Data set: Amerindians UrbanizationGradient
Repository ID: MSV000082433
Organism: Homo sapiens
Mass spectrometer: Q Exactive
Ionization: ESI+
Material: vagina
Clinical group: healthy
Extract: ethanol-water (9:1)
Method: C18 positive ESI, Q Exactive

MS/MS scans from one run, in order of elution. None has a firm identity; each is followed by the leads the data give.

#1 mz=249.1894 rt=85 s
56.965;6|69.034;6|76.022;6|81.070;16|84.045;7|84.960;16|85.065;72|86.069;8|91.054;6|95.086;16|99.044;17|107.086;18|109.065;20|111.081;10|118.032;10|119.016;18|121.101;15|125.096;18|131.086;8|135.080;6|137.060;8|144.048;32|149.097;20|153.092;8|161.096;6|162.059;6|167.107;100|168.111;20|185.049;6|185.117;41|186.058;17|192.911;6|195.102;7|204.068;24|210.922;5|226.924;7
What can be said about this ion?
Not annotated.

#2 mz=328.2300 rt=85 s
89.060;100 = C4H9O2+|109.065;4|110.060;6|121.101;4|133.086;78|138.995;4|149.811;4|152.071;5 = C8H10NO2+|177.112;25 = C8H17O4+|195.122;6 = C8H19O5+|199.095;4|200.116;4|201.045;4|224.023;8|241.075;5|283.086;6|283.175;91 = C12H27O7+ loss of C2H7N|287.081;5|287.986;5|309.169;5|311.003;5
What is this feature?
Best ion formula, uncertain: C14H34NO7+.
Ranked candidates for C14H30O7 [M+NH4]+: CCOCCOCCOCCOCCOCCOCCO (0.19); CCC(O)COCCOCCOCCOCCOCCO (0.08); not listed (0.73)

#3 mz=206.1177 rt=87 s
56.965;1|70.065;20 = C4H8N+|81.070;2|91.054;1|95.086;3 = C7H11+|105.070;4 = C8H9+|107.086;3 = C8H11+ loss of C4H5NO2|109.065;1|119.086;1|123.080;9|137.060;61 = C8H9O2+ loss of C4H7N|138.063;3|141.979;1|146.097;1|147.044;1|147.081;3 = C10H11O+ loss of C2H5NO|149.096;9 = C10H13O+ loss of C2H3NO|151.076;6 = C9H11O2+ loss of C3H5N|161.012;6|161.060;3 = C10H9O2+ loss of C2H7N|161.096;1|165.128;1|166.986;1|169.086;1|177.102;1|178.050;9|179.022;1|188.070;1|191.094;12 = C11H13NO2+•|206.118;100 = precursor
Which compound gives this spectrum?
Best ion formula, uncertain: C12H16NO2+.

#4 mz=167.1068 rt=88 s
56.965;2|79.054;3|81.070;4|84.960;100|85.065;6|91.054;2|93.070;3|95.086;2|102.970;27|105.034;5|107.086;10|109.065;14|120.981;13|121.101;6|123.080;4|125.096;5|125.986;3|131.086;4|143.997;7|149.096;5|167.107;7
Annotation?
C10H15O2+; most likely C10H14O2 as [M+H]+. No structure assigned. Some main peaks are unassigned, so the spectrum may be mixed.

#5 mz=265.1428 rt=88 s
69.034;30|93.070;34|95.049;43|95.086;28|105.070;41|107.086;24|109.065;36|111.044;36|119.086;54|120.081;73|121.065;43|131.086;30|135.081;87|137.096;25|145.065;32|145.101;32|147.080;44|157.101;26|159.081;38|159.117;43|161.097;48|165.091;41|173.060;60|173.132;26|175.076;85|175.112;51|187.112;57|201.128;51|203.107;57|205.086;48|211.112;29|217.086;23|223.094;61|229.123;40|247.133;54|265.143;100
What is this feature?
Mass differences fit H2O to 247.133, 2 H2O to 229.123, CH2O2 + H2O to 201.128, C6H10O4 to 119.086. Low-mass fragments fit 173.132 C13H17+, 159.117 C12H15+, 157.101 C12H13+, 145.101 C11H13+, 131.086 C10H11+, 120.081 C8H10N+, 119.086 C9H11+, 107.086 C8H11+, 105.070 C8H9+, 95.086 C7H11+, 93.070 C7H9+, 69.034 C4H5O+.

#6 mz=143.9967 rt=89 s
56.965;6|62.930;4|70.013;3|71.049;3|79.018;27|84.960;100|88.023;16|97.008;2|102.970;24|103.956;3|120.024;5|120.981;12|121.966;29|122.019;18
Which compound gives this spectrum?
Likely inorganic or metal-containing ion.

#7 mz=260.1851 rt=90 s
60.081;42|93.070;21 = C7H9+|95.049;76 = C6H7O+|97.065;39 = C6H9O+|99.044;67 = C5H7O2+|101.060;19 = C5H9O2+|105.034;82 = C7H5O+|109.065;40 = C7H9O+|111.080;18 = C7H11O+|116.986;19|118.065;73|123.081;25|137.060;19 = C8H9O2+|149.096;20 = C10H13O+|151.076;21|153.091;19|165.091;41 = C10H13O2+ loss of C3H13NO2|167.070;22|179.106;19 = C11H15O2+ loss of C2H11NO2|183.102;38 = C10H15O3+ loss of C3H11NO|197.049;24|207.102;74|207.139;19 = C13H19O2+ loss of 2 H2O + NH3|210.044;100|211.047;19|215.060;48|225.112;56|225.149;40 = C13H21O3+ loss of H2O + NH3|228.054;18|234.024;50|236.023;18|237.909;41|243.055;24|243.124;24|254.034;51|255.036;22
What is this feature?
Composition C13H26NO4+; not identified further. This scan alone may not settle the call.

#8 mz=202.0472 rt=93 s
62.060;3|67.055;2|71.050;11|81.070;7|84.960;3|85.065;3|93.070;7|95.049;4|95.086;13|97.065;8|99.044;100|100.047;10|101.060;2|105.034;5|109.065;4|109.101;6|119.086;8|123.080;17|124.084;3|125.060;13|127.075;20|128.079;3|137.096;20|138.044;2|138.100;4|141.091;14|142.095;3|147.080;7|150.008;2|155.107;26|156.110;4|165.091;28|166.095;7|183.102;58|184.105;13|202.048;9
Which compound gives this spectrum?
Composition C9H9NNaO3+; not identified further. This ion alone may not settle the call. Some main peaks are unassigned, so the spectrum may be mixed.

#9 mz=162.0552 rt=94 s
55.018;4|56.965;5|80.945;3|84.960;37|102.970;9|105.034;100 = C7H5O+ loss of C2H3NO|106.037;4|116.966;10|120.981;4|129.039;3|131.036;2|134.060;7 = C8H8NO+ loss of CO|138.044;6|138.985;3|139.052;3|139.982;25|143.997;4|162.055;15 = precursor
Which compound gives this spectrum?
Best ion formula, uncertain: C9H8NO2+.
Ranked candidates: Hippuric acid, O=C(O)CNC(=O)c1ccccc1 as [M+H-H2O]+ (0.30); 2-phenyloxazol-5(4H)-one, O=C1CN=C(c2ccccc2)O1 as [M+H]+ (0.03); not listed (0.67)

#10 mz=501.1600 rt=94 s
137.060;75 = C8H9O2+|138.063;12|140.068;4|317.084;4 = C11H18NaO9+|501.158;100 = precursor
Best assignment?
[M+Na]+ of C20H30O13; a weak lead is Kelampayoside A, COc1cc(OC2OC(COC3OCC(O)(CO)C3O)C(O)C(O)C2O)cc(OC)c1OC or something close to it.
Ranked candidates for C20H30O13 [M+Na]+: Kelampayoside A, COc1cc(OC2OC(COC3OCC(O)(CO)C3O)C(O)C(O)C2O)cc(OC)c1OC (0.10); COc1cc(OC2OC(COC3OCC(O)C(O)C3O)C(O)C(O)C2O)cc(OC)c1OC (0.05); not listed (0.85)

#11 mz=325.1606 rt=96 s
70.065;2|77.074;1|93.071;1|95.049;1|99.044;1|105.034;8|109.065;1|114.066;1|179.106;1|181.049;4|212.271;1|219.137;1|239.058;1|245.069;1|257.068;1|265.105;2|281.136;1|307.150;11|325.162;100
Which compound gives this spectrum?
Mass differences fit H2O to 307.150. Low-mass fragments fit 114.066 C4H8N3O+, 93.071 C7H9+, 70.065 C4H8N+.

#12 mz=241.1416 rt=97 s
71.050;7 = C4H7O+|81.070;7 = C6H9+|91.054;5 = C7H7+|93.070;6 = C7H9+|95.049;21 = C6H7O+|95.086;10 = C7H11+|97.065;7 = C6H9O+|99.044;25 = C5H7O2+|105.034;100 = C7H5O+|106.037;8|107.085;8 = C8H11+|109.065;7 = C7H9O+|111.081;5 = C7H11O+|121.101;5|123.080;13|125.060;5 = C7H9O2+|134.096;9|135.081;9 = C9H11O+|141.091;6 = C8H13O2+|149.096;5 = C10H13O+ loss of C3H8O3|159.081;5 = C11H11O+ loss of C2H10O3|163.075;5 = C10H11O2+ loss of C3H10O2|163.112;7 = C11H15O+ loss of C2H6O3|165.091;10 = C10H13O2+ loss of C3H8O2|177.091;10 = C11H13O2+ loss of C2H8O2|181.050;13|181.086;12 = C10H13O3+ loss of C3H8O|183.102;16 = C10H15O3+ loss of C3H6O|195.101;7 = C11H15O3+ loss of C2H6O|198.050;13|205.086;6|205.123;9 = C13H17O2+ loss of 2 H2O|223.096;15|223.132;12 = C13H19O3+ loss of H2O|236.023;5|241.142;34 = precursor
What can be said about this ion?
Best ion formula, uncertain: C13H21O4+. This scan alone may not settle the call.
Ranked candidates for C13H20O4 [M+H]+: tridecane-2,5,8,11-tetrone, CCC(=O)CCC(=O)CCC(=O)CCC(C)=O (0.07); tridecane-2,5,8,12-tetrone, CC(=O)CCCC(=O)CCC(=O)CCC(C)=O (0.04); tridecane-2,5,9,12-tetrone, CC(=O)CCC(=O)CCCC(=O)CCC(C)=O (0.04); not listed (0.85)

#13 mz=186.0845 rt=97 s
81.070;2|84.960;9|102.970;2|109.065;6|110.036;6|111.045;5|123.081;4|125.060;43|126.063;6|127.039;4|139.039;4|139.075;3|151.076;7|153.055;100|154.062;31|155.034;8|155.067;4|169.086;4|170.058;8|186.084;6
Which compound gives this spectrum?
Likely 3,4,5-Trimethoxyphenol, COc1cc(O)cc(OC)c1OC or a close isomer (C9H12O4, [M+H]+). The selected precursor is its M+1 isotope peak.

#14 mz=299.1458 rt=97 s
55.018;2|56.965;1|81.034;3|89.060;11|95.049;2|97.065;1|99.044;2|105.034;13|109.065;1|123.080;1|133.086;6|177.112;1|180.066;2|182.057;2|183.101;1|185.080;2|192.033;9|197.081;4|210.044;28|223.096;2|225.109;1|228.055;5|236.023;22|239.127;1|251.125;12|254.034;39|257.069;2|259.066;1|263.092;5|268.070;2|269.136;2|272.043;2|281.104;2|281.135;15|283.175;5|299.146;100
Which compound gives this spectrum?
Composition C13H24NaO6+; not identified further. This scan alone may not settle the call.

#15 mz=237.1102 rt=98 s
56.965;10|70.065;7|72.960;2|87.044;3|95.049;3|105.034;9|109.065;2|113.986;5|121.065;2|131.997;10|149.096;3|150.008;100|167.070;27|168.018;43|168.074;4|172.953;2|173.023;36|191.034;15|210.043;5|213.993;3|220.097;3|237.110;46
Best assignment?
Composition C11H18NaO4+; not identified further. This ion alone may not settle the call. Some main peaks are unassigned, so the spectrum may be mixed.
